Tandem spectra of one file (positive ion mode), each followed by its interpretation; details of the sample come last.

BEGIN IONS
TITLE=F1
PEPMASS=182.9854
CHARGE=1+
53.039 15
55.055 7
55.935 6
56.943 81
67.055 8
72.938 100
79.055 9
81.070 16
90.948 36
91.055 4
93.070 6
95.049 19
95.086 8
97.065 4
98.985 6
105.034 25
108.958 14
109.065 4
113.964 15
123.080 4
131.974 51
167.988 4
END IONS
Likely inorganic or metal-containing ion. Confidence 0.80. Eluted at 14.5 min.

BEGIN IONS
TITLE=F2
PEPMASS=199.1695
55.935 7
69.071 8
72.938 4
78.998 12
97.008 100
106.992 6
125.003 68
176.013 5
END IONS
Composition C12H23O2+; not identified further. This ion alone may not settle the call. Some main peaks are unassigned, so the spectrum may be mixed. Eluted at 14.5 min.

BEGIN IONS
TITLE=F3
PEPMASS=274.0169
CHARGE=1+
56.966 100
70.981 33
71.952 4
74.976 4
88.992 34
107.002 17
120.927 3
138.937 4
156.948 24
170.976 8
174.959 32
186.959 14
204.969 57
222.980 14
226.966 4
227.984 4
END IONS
Likely inorganic or metal-containing ion. Confidence 0.80. Eluted at 14.5 min.

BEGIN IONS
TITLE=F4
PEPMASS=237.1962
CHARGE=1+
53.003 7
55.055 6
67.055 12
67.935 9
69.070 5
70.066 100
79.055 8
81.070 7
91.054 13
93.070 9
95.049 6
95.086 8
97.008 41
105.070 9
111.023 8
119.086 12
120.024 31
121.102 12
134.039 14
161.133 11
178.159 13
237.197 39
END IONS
Best ion formula, uncertain: C14H25N2O+. Confidence 0.54. Eluted at 14.5 min.
Peaks: 53.003 C3HO+ | 55.055 C4H7+ | 67.055 C5H7+ | 69.070 C5H9+ | 70.066 C4H8N+ | 79.055 C6H7+ | 81.070 C6H9+ | 91.054 C7H7+ | 93.070 C7H9+ | 95.049 C6H7O+ | 95.086 C7H11+ | 105.070 C8H9+ | 119.086 C9H11+ | 121.102 C9H13+ | 161.133 C12H17+ | 178.159 C12H20N+ | 237.197 C14H25N2O+ (precursor)

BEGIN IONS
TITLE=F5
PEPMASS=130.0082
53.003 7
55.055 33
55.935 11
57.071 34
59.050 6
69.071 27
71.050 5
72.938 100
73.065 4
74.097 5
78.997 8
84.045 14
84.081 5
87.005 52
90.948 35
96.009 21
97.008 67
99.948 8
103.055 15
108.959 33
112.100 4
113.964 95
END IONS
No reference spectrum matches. Formula: undetermined. Eluted at 14.6 min.

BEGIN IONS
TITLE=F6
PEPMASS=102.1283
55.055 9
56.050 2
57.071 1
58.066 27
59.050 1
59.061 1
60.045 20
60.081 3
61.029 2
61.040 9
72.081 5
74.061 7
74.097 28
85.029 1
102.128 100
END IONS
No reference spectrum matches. Formula: undetermined. Mass differences fit C2H4 to 74.097, C3H6 to 60.081. Fragments with one fitting formula: 72.081 C4H10N+, 60.081 C3H10N+. Eluted at 14.6 min.

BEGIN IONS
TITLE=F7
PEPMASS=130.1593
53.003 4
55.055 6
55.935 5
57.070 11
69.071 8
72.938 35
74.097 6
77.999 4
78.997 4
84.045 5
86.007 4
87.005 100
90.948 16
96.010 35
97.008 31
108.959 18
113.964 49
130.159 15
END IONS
Best ion formula, uncertain: C8H20N+. The call may need more than this one scan. Some main peaks are unassigned, so the spectrum may be mixed. Eluted at 14.6 min.

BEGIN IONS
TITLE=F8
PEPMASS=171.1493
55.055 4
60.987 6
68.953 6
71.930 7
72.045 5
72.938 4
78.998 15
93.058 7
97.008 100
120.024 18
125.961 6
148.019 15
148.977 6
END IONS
Best ion formula, uncertain: C9H19N2O+. The call may need more than this one scan. Some main peaks are unassigned, so the spectrum may be mixed. Eluted at 14.6 min.

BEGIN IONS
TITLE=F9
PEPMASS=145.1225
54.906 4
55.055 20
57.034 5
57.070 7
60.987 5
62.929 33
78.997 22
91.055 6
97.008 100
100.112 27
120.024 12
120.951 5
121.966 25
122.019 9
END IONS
Ion C8H17O2+, likely [M+H]+ of C8H16O2; structure open. Some main peaks are unassigned, so the spectrum may be mixed. Eluted at 14.6 min.

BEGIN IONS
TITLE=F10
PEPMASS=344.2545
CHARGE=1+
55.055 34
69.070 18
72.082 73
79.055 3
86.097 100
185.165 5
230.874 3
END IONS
[M+H]+ of C17H33N3O4; a weak lead is Val-Leu-Ile, CCC(C)C(NC(=O)C(CC(C)C)NC(=O)C(N)C(C)C)C(=O)O or something close to it. Class: Polypeptides. Confidence 0.51. Eluted at 14.7 min.
Peaks: 55.055 C4H7+ | 69.070 C5H9+ | 72.082 C4H10N+ | 86.097 C5H12N+ | 185.165 C10H21N2O+

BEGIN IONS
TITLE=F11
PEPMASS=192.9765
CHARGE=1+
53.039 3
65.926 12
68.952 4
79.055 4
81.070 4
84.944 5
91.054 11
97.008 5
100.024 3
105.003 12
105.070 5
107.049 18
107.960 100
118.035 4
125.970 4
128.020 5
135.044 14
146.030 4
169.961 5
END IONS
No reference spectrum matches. Formula: undetermined. Eluted at 14.7 min.

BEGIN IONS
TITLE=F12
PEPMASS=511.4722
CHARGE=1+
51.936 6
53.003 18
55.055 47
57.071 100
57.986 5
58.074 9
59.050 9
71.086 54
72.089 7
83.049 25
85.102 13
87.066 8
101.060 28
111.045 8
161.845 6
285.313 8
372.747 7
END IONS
Best ion formula, uncertain: C32H63O4+. Class: Fatty Acyls. Confidence 0.75. Eluted at 14.7 min.
Peaks: 53.003 C3HO+ | 55.055 C4H7+ | 57.071 C4H9+ | 59.050 C3H7O+ | 71.086 C5H11+ | 83.049 C5H7O+ | 85.102 C6H13+ | 101.060 C5H9O2+ | 111.045 C6H7O2+

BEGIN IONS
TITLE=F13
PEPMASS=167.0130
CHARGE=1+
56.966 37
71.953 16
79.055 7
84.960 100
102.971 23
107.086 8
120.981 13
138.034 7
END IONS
Probably not a sample metabolite as such: calcium adduct ion, CaC5H7N2O2+. Confidence 0.75. Eluted at 14.7 min.

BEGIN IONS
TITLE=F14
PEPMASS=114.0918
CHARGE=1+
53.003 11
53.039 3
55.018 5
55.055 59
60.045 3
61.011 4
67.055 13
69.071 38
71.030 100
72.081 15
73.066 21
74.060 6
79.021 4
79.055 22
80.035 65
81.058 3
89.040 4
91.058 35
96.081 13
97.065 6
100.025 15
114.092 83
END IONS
Composition C6H12NO+; not identified further. Eluted at 14.7 min.

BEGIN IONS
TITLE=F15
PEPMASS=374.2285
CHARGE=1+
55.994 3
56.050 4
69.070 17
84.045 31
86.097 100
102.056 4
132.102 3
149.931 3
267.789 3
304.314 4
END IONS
[M+H]+ of C17H31N3O6; a weak lead is Leu-Glu-Ile, CCC(C)C(NC(=O)C(CCC(=O)O)NC(=O)C(N)CC(C)C)C(=O)O or something close to it. Confidence 0.50. Eluted at 14.7 min.
Peaks: 56.050 C3H6N+ | 69.070 C5H9+ | 84.045 C4H6NO+ | 86.097 C5H12N+

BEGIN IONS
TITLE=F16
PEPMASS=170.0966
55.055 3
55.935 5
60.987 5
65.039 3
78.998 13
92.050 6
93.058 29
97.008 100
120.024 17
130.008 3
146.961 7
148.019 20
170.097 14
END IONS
Composition C12H12N+; not identified further. Eluted at 14.7 min.

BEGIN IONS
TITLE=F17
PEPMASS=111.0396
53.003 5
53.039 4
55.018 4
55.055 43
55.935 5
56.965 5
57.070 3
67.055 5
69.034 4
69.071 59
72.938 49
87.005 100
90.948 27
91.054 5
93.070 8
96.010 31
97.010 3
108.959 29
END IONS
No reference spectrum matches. Formula: undetermined. Eluted at 14.9 min.

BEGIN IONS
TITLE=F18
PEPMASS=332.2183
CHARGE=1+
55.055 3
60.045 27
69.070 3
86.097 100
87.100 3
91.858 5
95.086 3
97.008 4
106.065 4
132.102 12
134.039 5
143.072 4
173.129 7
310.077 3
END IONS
Best ion formula, uncertain: C15H30N3O5+. Confidence 0.80. Eluted at 14.9 min.
Peaks: 60.045 C2H6NO+ | 86.097 C5H12N+ | 132.102 C6H14NO2+ | 173.129 C8H17N2O2+
Possible structures for C15H29N3O5 [M+H]+ (probability): Ser-Leu-Leu, CC(C)CC(NC(=O)C(CC(C)C)NC(=O)C(N)CO)C(=O)O 0.09 | Ser-Leu-Ile, CCC(C)C(NC(=O)C(CC(C)C)NC(=O)C(N)CO)C(=O)O 0.07 | Leu-Ser-Ile, CCC(C)C(NC(=O)C(CO)NC(=O)C(N)CC(C)C)C(=O)O 0.07 | Ile-Ser-Ile, CCC(C)C(N)C(=O)NC(CO)C(=O)NC(C(=O)O)C(C)CC 0.07 | Ser-Ile-Ile, CCC(C)C(NC(=O)C(NC(=O)C(N)CO)C(C)CC)C(=O)O 0.07 | none of these 0.63

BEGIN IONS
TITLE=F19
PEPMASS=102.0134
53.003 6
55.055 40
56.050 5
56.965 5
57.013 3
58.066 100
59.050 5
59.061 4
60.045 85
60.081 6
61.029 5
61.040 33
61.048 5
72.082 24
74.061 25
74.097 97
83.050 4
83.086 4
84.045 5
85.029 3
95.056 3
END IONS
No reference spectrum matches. Formula: undetermined. Eluted at 14.9 min.

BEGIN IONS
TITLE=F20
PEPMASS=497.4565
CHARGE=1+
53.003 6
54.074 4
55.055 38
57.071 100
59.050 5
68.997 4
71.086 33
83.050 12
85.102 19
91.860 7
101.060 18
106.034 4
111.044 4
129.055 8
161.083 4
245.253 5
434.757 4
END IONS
Best ion formula, uncertain: C31H61O4+. Class: Fatty Acyls. Confidence 0.81. Eluted at 14.9 min.
Peaks: 53.003 C3HO+ | 55.055 C4H7+ | 57.071 C4H9+ | 59.050 C3H7O+ | 71.086 C5H11+ | 83.050 C5H7O+ | 85.102 C6H13+ | 101.060 C5H9O2+ | 111.044 C6H7O2+ | 129.055 C6H9O3+

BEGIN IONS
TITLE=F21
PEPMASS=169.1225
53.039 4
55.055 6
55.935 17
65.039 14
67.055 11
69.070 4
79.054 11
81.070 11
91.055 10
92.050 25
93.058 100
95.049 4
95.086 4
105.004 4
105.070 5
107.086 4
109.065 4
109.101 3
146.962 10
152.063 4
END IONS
Ion C10H17O2+, likely [M+H]+ of C10H16O2; structure open. Some main peaks are unassigned, so the spectrum may be mixed. Eluted at 14.9 min.

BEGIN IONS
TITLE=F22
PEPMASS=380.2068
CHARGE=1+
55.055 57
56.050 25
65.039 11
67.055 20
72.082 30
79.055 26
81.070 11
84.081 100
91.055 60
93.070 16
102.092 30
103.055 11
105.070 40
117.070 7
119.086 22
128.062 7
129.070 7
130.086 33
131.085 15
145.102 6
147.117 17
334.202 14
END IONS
Ion C20H30NO6+, likely [M+H]+ of C20H29NO6; structure open. Class: Prenol lipids. Confidence 0.87. Eluted at 14.9 min.
Peaks: 55.055 C4H7+ | 56.050 C3H6N+ | 65.039 C5H5+ | 67.055 C5H7+ | 72.082 C4H10N+ | 79.055 C6H7+ | 81.070 C6H9+ | 84.081 C5H10N+ | 91.055 C7H7+ | 93.070 C7H9+ | 102.092 C5H12NO+ | 103.055 C8H7+ | 105.070 C8H9+ | 117.070 C9H9+ | 119.086 C9H11+ | 129.070 C10H9+ | 130.086 C6H12NO2+ | 131.085 C10H11+ | 145.102 C11H13+ | 147.117 C11H15+ | 334.202 C19H28NO4+
Possible structures for C20H29NO6 [M+H]+ (probability): pulchellamine E, C=C1CC(O)C2C(CNC(C(=O)O)C(C)C)C(=O)OC2C2C(=C)C(O)CC12 0.35 | none of these 0.65

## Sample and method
Mass spectrometer: Thermo-Fisher Q-Orbitrap MS/MS
Preparation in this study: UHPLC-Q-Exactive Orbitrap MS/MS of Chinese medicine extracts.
Data set: B metadata-massive datasets upload-2021-11-1
